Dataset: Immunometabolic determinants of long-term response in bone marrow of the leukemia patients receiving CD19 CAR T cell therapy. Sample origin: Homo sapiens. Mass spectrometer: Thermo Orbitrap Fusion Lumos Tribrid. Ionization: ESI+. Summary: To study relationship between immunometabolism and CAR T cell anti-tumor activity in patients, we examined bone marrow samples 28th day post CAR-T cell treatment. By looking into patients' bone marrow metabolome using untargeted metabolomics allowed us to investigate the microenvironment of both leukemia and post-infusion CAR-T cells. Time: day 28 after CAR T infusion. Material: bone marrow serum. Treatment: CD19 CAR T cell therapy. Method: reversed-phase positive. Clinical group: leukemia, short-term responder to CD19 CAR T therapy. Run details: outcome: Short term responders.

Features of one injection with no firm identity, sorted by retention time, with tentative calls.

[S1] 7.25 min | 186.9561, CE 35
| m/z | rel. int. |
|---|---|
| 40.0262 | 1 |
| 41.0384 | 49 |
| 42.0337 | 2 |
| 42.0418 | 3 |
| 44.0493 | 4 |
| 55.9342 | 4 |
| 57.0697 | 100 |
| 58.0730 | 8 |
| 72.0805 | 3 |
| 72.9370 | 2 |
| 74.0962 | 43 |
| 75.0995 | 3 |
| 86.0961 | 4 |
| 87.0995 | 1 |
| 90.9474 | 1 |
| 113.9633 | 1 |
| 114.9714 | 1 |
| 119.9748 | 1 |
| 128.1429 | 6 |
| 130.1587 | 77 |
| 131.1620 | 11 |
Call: Reads as iron adduct ion (FeC4H5NO4+). A better scan would help confirm this. The spectrum may be mixed.

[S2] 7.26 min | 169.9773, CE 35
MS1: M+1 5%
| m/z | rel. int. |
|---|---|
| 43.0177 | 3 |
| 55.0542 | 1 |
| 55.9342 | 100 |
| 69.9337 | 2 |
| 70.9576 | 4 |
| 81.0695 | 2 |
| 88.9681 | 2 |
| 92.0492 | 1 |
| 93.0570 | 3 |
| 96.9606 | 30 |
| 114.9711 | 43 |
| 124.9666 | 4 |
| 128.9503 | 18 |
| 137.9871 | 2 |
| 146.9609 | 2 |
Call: Reads as inorganic or metal-containing ion.

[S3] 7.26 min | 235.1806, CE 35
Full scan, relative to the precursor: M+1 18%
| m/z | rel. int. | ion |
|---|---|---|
| 58.0649 | 4 | C3H8N+ |
| 86.0961 | 100 | C5H12N+ |
| 235.1801 | 2 | C14H23N2O+ precursor |
Call: Ion C14H23N2O+, likely [M+H]+ of C14H22N2O; structure open.

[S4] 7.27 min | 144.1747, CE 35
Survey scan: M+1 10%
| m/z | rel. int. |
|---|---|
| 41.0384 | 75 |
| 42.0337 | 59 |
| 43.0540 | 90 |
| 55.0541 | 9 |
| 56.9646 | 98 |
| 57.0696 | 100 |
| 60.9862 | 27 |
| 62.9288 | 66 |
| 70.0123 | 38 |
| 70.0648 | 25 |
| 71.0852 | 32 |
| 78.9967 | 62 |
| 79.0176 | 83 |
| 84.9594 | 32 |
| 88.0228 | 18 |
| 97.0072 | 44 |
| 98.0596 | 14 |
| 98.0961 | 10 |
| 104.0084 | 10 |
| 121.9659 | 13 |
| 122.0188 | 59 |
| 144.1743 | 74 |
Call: Tentative composition C9H22N+. Much of the strong signal is not assigned to this ion.

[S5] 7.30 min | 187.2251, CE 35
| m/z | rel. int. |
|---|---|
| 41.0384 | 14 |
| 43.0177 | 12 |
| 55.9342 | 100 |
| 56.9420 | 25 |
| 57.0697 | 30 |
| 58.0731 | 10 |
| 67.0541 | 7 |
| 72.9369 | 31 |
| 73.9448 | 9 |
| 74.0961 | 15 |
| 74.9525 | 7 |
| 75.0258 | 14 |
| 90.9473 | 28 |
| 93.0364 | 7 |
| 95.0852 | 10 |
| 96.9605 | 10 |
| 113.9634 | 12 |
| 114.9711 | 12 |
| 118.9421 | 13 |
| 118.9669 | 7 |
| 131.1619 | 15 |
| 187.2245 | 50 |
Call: Composition C12H28N+; not identified further. What was isolated is the M+1 isotope of that ion. The spectrum may be mixed.

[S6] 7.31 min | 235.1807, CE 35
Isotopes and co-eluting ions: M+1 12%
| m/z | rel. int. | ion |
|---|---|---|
| 58.0649 | 4 | C3H8N+ |
| 86.0962 | 100 | C5H12N+ |
| 235.1801 | 2 | C14H23N2O+ precursor |
Call: Ion C14H23N2O+, likely [M+H]+ of C14H22N2O; structure open.

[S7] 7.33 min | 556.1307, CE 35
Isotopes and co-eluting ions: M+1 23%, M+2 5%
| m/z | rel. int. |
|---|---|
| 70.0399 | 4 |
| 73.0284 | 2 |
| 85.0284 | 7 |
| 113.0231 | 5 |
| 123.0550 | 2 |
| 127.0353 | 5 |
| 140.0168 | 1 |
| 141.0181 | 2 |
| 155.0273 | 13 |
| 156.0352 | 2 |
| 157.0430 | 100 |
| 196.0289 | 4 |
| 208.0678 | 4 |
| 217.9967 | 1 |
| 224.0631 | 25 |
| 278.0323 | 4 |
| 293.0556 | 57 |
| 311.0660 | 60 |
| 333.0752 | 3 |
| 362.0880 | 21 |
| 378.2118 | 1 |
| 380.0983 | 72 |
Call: Losses from the precursor: C6H8O6 to 380.0983. No confident formula. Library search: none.

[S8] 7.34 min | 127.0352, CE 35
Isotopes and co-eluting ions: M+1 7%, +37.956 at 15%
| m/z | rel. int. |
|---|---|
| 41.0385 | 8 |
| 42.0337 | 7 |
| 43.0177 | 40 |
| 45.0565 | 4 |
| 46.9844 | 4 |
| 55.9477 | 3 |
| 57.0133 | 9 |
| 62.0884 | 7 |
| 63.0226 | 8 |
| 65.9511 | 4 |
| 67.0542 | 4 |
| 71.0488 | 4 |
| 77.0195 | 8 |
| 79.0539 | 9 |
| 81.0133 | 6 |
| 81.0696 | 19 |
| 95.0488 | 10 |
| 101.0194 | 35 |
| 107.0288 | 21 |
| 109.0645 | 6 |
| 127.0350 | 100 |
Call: Composition C7H5F2+; not identified further. May be an in-source fragment.

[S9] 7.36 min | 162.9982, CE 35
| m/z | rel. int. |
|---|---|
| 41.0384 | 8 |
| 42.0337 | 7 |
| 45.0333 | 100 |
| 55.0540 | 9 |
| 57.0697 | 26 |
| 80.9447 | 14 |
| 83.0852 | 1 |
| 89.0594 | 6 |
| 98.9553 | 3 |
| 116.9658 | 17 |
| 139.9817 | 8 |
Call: Reads as inorganic or metal-containing ion. A better scan would help confirm this. The spectrum may be mixed.

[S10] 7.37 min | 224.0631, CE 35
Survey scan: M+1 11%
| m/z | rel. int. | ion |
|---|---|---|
| 70.0397 | 5 |  |
| 82.0397 | 2 |  |
| 83.0475 | 2 |  |
| 127.0351 | 100 | C7H5F2+ loss of C3H3N3O |
| 140.0300 | 1 |  |
| 154.0459 | 6 | C8H6F2N+ loss of C2H2N2O |
| 155.0300 | 7 | C8H5F2O+ loss of C2H3N3 |
| 224.0629 | 15 | C10H8F2N3O+ precursor |
Call: Tentatively 1-(2,4-difluorophenyl)-2-(1,2,4-triazol-1-yl)ethanone, O=C(Cn1cncn1)c1ccc(F)cc1F or a related isomer (C10H7F2N3O, [M+H]+).
Chance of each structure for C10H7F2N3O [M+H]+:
- 1-(2,4-difluorophenyl)-2-(1,2,4-triazol-1-yl)ethanone, O=C(Cn1cncn1)c1ccc(F)cc1F (0.28)
- 1-(2,5-difluorophenyl)-2-(1,2,4-triazol-1-yl)ethanone, O=C(Cn1cncn1)c1cc(F)ccc1F (0.10)
- other (0.62)

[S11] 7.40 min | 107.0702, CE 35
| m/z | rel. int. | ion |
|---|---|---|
| 41.0385 | 1 |  |
| 42.0337 | 2 |  |
| 43.0177 | 1 |  |
| 45.0333 | 100 | C2H5O+ loss of C2H6O2 |
| 65.0383 | 6 |  |
| 77.0384 | 1 |  |
| 79.0539 | 4 |  |
| 91.0539 | 13 |  |
| 95.0490 | 2 |  |
| 105.0695 | 2 |  |
Call: Likely Diethylene glycol, OCCOCCO (C4H10O3, [M+H]+). Likely class: Organooxygen compounds.
Chance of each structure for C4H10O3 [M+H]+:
- Diethylene glycol, OCCOCCO (0.79)
- other (0.21)

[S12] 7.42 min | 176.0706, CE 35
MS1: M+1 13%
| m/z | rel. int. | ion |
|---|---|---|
| 60.9862 | 1 |  |
| 78.9967 | 6 |  |
| 97.0072 | 5 |  |
| 103.0538 | 14 | C8H7+ loss of C2H3NO2 |
| 106.9916 | 3 |  |
| 125.0022 | 2 |  |
| 130.0647 | 100 | C9H8N+ loss of CH2O2 |
| 131.0679 | 1 |  |
| 176.0702 | 2 | C10H10NO2+ precursor |
Call: Ion C10H10NO2+, likely [M+H]+ of C10H9NO2; structure open.
Chance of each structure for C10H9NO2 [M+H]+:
- Indole-3-acetic acid, O=C(O)Cc1c[nH]c2ccccc12 (0.27)
- other (0.73)

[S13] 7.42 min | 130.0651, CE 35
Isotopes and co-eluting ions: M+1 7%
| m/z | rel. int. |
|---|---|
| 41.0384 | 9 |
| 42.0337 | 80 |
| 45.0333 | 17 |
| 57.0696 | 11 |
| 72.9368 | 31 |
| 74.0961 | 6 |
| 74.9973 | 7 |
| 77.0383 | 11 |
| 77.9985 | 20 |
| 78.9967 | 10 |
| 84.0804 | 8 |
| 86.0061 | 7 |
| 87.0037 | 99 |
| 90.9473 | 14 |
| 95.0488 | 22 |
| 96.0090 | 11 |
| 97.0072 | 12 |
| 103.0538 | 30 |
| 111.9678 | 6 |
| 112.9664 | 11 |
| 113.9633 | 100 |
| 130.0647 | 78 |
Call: Tentative composition C9H8N+. A better scan would help confirm this. Much of the strong signal is not assigned to this ion.

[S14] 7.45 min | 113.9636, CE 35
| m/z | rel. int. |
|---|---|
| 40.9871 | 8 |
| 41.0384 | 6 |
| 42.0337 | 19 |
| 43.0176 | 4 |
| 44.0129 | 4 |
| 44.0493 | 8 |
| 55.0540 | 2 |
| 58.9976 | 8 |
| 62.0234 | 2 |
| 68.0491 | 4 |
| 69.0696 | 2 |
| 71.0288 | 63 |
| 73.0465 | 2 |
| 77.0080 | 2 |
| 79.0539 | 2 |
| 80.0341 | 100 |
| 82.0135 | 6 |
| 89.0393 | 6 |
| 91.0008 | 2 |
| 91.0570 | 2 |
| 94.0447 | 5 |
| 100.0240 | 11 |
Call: No confident formula. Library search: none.

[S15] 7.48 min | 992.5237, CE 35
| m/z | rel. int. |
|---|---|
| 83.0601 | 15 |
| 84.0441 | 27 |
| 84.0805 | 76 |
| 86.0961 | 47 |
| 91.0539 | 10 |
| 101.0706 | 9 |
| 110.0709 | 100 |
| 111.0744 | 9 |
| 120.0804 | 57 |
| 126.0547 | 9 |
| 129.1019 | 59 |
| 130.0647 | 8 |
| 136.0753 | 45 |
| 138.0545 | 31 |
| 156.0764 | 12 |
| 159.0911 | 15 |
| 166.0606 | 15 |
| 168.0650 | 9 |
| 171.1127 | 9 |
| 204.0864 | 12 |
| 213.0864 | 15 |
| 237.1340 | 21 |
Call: No confident formula. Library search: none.

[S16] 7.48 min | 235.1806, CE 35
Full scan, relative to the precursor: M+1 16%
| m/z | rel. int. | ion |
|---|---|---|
| 58.0649 | 4 |  |
| 86.0961 | 100 | C5H12N+ |
| 235.1802 | 2 | C14H23N2O+ precursor |
Call: Ion C14H23N2O+, likely [M+H]+ of C14H22N2O; structure open.

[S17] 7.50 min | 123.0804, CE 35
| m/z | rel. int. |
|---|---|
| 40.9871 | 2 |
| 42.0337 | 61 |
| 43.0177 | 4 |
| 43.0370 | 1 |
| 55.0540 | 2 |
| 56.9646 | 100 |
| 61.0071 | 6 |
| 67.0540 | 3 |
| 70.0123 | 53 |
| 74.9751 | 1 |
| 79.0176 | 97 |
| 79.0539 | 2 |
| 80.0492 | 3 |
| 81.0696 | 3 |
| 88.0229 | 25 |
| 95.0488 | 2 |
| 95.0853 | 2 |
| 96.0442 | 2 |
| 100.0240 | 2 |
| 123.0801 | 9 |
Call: Ion C8H11O+, likely [M+H]+ of C8H10O; structure open. Much of the strong signal is not assigned to this ion. The spectrum may be mixed.

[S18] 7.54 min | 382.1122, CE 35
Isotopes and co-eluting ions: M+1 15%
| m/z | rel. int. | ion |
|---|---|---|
| 55.0289 | 3 |  |
| 70.0397 | 23 |  |
| 82.0397 | 14 | C3H4N3+ |
| 100.0502 | 3 |  |
| 127.0350 | 26 | C7H5F2+ |
| 154.0459 | 2 |  |
| 155.0299 | 8 | C8H5F2O+ |
| 159.0560 | 4 |  |
| 197.0519 | 1 |  |
| 204.0614 | 2 |  |
| 206.0771 | 4 | C12H10F2N+ |
| 224.0627 | 100 |  |
| 225.0661 | 2 |  |
| 226.0834 | 2 |  |
| 232.0565 | 2 |  |
| 249.0830 | 1 |  |
| 269.0892 | 3 |  |
| 382.1116 | 1 | C16H15F3N5O3+ precursor |
Call: Ion C16H15F3N5O3+, likely [M+H]+ of C16H14F3N5O3; structure open.

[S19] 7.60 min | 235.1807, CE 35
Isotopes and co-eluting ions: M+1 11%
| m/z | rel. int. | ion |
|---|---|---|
| 58.0649 | 4 |  |
| 86.0961 | 100 | C5H12N+ |
| 235.1800 | 2 | C14H23N2O+ precursor |
Call: Ion C14H23N2O+, likely [M+H]+ of C14H22N2O; structure open.

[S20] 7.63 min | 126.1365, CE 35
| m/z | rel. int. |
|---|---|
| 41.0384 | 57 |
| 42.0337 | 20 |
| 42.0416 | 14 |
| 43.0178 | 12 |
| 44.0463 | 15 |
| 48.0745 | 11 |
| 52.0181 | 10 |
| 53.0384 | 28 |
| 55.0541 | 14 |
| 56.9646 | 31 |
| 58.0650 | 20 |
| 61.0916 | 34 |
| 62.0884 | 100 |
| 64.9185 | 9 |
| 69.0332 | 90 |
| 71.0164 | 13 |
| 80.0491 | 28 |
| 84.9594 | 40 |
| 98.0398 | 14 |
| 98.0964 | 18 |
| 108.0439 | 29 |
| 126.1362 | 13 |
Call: No confident formula. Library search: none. The spectrum may be mixed.

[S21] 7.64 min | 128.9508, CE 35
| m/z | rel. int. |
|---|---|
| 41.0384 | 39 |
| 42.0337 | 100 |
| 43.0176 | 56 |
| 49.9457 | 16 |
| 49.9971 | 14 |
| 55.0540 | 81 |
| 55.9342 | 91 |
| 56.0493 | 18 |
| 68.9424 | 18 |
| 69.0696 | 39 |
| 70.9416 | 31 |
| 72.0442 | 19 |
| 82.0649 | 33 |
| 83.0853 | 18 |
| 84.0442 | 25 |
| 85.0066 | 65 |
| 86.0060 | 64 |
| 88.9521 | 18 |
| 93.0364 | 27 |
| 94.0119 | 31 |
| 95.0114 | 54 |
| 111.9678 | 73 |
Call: Tentative composition C2H3Cl2O2+. This spectrum alone may not be enough to confirm it. Much of the strong signal is not assigned to this ion.

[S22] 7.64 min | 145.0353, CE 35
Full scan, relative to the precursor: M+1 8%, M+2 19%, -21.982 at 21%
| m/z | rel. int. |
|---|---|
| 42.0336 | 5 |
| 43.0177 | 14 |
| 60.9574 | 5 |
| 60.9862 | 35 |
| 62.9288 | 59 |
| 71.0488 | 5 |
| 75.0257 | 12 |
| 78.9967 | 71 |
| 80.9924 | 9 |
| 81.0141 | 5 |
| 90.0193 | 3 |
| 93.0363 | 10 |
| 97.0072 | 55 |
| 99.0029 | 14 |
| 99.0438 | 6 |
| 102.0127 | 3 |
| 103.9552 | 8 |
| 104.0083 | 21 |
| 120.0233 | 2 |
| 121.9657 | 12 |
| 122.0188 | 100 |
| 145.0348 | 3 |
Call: No confident formula. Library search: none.
